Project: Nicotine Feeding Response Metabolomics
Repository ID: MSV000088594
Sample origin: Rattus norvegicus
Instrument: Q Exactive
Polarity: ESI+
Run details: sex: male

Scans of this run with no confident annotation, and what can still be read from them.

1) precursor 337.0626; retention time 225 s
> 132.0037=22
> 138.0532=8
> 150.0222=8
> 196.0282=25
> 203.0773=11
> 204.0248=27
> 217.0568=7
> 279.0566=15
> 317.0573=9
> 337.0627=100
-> Precursor loses HF to 317.0573. No formula scored well. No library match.

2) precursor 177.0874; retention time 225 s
> 56.0500=26 C3H6N+ (loss of C3H7NO4)
> 58.0657=5 C3H8N+ (loss of C3H5NO4)
> 102.0552=100 C4H8NO2+ (piece *CCNCC(=O)O)
> 103.0584=6
> 117.0703=4
> 119.0496=10
> 131.0819=6 C5H11N2O2+ (loss of CH2O2)
> 159.0768=4
> 160.0608=4
> 177.0873=10 C6H13N2O4+ precursor
-> Likely Ethylenediaminediacetic acid, O=C(O)CNCCNCC(=O)O (C6H12N2O4, [M+H]+). Likely class: Carboxylic acids and derivatives. (p = 0.72).
Possible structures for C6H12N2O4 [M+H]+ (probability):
- 72% Ethylenediaminediacetic acid, O=C(O)CNCCNCC(=O)O
- 11% 2-[2-aminoethyl(carboxymethyl)amino]acetic acid, NCCN(CC(=O)O)CC(=O)O
- 17% none of these

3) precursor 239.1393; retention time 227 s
> 58.0657=9 C3H8N+ (loss of C9H11NO3)
> 60.0813=24 C3H10N+ (loss of C9H9NO3)
> 109.0650=14 C7H9O+ (loss of C5H10N2O2)
> 123.0808=18 C8H11O+ (loss of C4H8N2O2)
> 134.0969=100 C9H12N+ (loss of C3H7NO3)
> 135.1171=9 C10H15+ (loss of C2H4N2O3)
> 137.0603=18 C8H9O2+ (loss of C4H10N2O)
> 181.0500=23
> 197.1293=21 C10H17N2O2+ (loss of C2H2O)
> 239.1381=10 C12H19N2O3+ precursor
-> Tentative composition C12H19N2O3+. This ion alone may not settle the call. (p = 0.84)

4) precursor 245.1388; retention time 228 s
> 97.1014=36 C7H13+ (loss of C5H8O5)
> 101.0600=80 C5H9O2+ (loss of C7H12O3)
> 125.0965=32 C8H13O+ (loss of C4H8O4)
> 147.1172=91 C11H15+ (loss of CH6O5)
> 151.1120=57 C10H15O+ (loss of C2H6O4)
> 160.0610=22
> 189.1125=25 C9H17O4+ (loss of C3H4O)
> 193.1228=34
> 211.1334=100
> 245.1382=25 C12H21O5+ precursor
-> Tentative composition C12H21O5+. (p = 0.81)

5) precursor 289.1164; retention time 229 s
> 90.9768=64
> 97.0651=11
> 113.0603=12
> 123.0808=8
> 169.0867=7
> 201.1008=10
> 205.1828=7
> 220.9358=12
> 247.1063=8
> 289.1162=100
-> Ion C13H18N2NaO4+, likely [M+Na]+ of C13H18N2O4; structure open.

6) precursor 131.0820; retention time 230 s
> 56.0500=29 C3H6N+ (loss of C2H5NO2)
> 58.0656=21 C3H8N+ (loss of C2H3NO2)
> 72.0686=15
> 72.0812=17 C4H10N+ (loss of CHNO2)
> 74.0605=15 C3H8NO+ (loss of C2H3NO)
> 85.0762=29 C4H9N2+ (loss of CH2O2)
> 86.0966=68
> 88.0394=17 C3H6NO2+ (loss of C2H5N)
> 102.0552=82 C4H8NO2+ (loss of CH3N)
> 131.0820=100 C5H11N2O2+ precursor
-> Ion C5H11N2O2+, likely [M+H]+ of C5H10N2O2; structure open. (p = 0.87).
Possible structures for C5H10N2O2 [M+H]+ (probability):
- 26% 2-imidazolidin-1-ylacetic acid, O=C(O)CN1CCNC1
- 74% none of these

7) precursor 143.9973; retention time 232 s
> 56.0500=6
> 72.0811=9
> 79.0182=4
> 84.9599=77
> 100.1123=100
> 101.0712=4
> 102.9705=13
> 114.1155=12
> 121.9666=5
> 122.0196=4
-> No formula scored well. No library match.

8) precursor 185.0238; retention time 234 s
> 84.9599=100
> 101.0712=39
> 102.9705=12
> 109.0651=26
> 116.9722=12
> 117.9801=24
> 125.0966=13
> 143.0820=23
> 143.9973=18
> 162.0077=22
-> Likely inorganic or metal-containing ion. A better scan would help confirm this. (p = 0.78)
